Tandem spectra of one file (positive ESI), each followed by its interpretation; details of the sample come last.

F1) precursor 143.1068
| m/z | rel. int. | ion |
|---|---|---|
| 55.0552 | 719 | C4H7+ (C4H8O2 lost) |
| 69.0344 | 175 | C4H5O+ (C4H10O lost) |
| 69.0708 | 507 | C5H9+ (C3H6O2 lost) |
| 79.0551 | 186 | C6H7+ (C2H8O2 lost) |
| 83.0498 | 196 | C5H7O+ (C3H8O lost) |
| 83.0863 | 774 | C6H11+ (C2H4O2 lost) |
| 85.0656 | 608 | C5H9O+ (C3H6O lost) |
| 97.0655 | 473 | C6H9O+ (C2H6O lost) |
| 97.1018 | 999 | C7H13+ (CH2O2 lost) |
| 107.0862 | 240 | C8H11+ (2 H2O lost) |
| 125.0601 | 257 |  |
| 125.0712 | 263 |  |
| 125.0965 | 370 | C8H13O+ (H2O lost) |
| 143.1073 | 243 | precursor |
What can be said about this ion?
C8H15O2+; most likely C8H14O2 as [M+H]+. No structure assigned. Eluted at 885 s.

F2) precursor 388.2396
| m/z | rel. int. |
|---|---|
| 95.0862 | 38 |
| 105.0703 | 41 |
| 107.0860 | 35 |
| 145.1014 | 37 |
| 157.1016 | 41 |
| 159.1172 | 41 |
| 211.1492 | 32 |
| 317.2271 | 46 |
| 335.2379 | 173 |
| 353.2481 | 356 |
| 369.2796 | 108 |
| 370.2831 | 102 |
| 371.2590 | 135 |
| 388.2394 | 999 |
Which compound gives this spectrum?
By mass alone: 159.1172 C12H15+, 157.1016 C12H13+, 145.1014 C11H13+, 107.0860 C8H11+, 105.0703 C8H9+, 95.0862 C7H11+. Formula: undetermined. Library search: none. Eluted at 890 s.

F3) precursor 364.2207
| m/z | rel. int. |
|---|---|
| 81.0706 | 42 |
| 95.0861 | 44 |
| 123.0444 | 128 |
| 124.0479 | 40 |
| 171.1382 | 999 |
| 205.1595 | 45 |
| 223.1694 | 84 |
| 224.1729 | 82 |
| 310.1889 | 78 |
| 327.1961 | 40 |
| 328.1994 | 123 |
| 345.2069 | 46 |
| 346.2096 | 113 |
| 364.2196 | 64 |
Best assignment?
C21H31O5+; most likely C21H30O5 as [M+H]+. No structure assigned. The selected precursor is its M+1 isotope peak. Eluted at 889 s.

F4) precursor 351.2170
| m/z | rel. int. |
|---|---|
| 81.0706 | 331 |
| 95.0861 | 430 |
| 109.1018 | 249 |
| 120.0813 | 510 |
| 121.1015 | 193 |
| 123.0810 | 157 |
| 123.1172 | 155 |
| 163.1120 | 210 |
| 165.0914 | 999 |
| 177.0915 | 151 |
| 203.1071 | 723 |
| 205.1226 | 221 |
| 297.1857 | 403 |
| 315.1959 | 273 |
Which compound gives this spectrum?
Losses from the precursor: 2 H2O to 315.1959, 3 H2O to 297.1857. By mass alone: 123.1172 C9H15+, 121.1015 C9H13+, 120.0813 C8H10N+, 109.1018 C8H13+, 95.0861 C7H11+, 81.0706 C6H9+. Often a marker: 120.0813 (phenylalanine immonium); isomers are possible. Formula: undetermined. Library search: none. Eluted at 890 s.

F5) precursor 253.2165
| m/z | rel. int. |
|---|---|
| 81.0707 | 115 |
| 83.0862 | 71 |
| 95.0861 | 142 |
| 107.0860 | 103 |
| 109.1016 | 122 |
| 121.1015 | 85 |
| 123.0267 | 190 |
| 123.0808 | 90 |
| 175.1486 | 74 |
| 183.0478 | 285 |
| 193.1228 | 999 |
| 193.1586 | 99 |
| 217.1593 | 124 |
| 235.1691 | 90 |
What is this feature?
Ion formula probably C16H29O2+. Some main peaks are unassigned, so the spectrum may be mixed. Eluted at 883 s.

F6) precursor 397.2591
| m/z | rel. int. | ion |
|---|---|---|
| 71.0500 | 53 | C4H7O+ |
| 83.0500 | 55 | C5H7O+ |
| 101.0603 | 101 | C5H9O2+ |
| 107.0497 | 143 | C7H7O+ hydroxybenzyl |
| 119.0707 | 74 | C5H11O3+ |
| 149.0601 | 218 | C9H9O2+ |
| 163.1121 | 89 | C11H15O+ |
| 219.1749 | 106 | C15H23O+ |
| 267.1233 | 999 | C14H19O5+ |
| 285.1339 | 40 | C14H21O6+ |
| 323.1860 | 174 | C18H27O5+ (C4H10O lost) |
Annotation?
[M+H]+ of C22H36O6, probably CC(C)(C)c1cc(CCC(=O)OCC(CO)(CO)CO)cc(C(C)(C)C)c1O. Eluted at 892 s.
Chance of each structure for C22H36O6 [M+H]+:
71% CC(C)(C)c1cc(CCC(=O)OCC(CO)(CO)CO)cc(C(C)(C)C)c1O
3% CC(C)(C)c1cc(CCC(=O)C(O)C(CO)(CO)CO)cc(C(C)(C)C)c1O
26% other

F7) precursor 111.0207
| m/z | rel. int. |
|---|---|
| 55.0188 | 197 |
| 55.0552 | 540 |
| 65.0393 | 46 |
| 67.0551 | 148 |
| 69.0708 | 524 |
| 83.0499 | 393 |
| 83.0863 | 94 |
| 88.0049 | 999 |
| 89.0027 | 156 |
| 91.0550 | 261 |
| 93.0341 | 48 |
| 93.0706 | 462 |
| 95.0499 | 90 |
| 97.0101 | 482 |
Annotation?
By mass alone: 55.0188 C3H3O+. Formula: undetermined. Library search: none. Eluted at 886 s.

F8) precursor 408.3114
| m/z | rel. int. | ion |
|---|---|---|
| 147.1172 | 53 | C11H15+ |
| 161.1328 | 51 | C12H17+ |
| 171.1384 | 277 | C10H19O2+ |
| 215.1800 | 88 | C16H23+ |
| 309.2585 | 278 | C23H33+ (CH9NO4 lost) |
| 319.2430 | 78 | C24H31+ (H11NO4 lost) |
| 327.2690 | 504 | C23H35O+ (CH7NO3 lost) |
| 336.2411 | 66 |  |
| 337.2534 | 302 | C24H33O+ (H9NO3 lost) |
| 354.2513 | 136 |  |
| 355.2637 | 999 | C24H35O2+ (2 H2O + NH3 lost) |
| 372.2620 | 50 |  |
| 373.2744 | 644 | C24H37O3+ (H2O + NH3 lost) |
| 391.2851 | 76 | C24H39O4+ (NH3 lost) |
Which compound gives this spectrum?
[M+NH4]+ of C24H38O4; best candidate, uncertain: 12-Ketolithocholic acid, CC(CCC(=O)O)C1CCC2C3CCC4CC(O)CCC4(C)C3CC(=O)C12C. Eluted at 887 s.
Chance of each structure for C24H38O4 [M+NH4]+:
55% 12-Ketolithocholic acid, CC(CCC(=O)O)C1CCC2C3CCC4CC(O)CCC4(C)C3CC(=O)C12C
7% 7beta-Hydroxy-12-oxo-5beta-cholan-24-oic Acid, CC(CCC(=O)O)C1CCC2C3C(O)CC4CCCCC4(C)C3CC(=O)C12C
6% 3a,7k-chenodeoxy-cholic-acid, CC(CCC(=O)O)C1CCC2C3C(=O)CC4CC(O)CCC4(C)C3CCC12C
32% other

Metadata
Organism or sample type: Mus musculus
Instrument: Q-Exactive
Preparation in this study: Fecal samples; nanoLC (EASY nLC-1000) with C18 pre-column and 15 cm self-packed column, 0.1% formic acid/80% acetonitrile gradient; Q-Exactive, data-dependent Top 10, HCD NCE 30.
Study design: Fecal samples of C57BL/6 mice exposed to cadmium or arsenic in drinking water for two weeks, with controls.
Method: nanoLC Q-Exactive positive DDA
Time: 2 weeks exposure
Strain: C57BL/6
Medium: drinking water
Material: feces
Project: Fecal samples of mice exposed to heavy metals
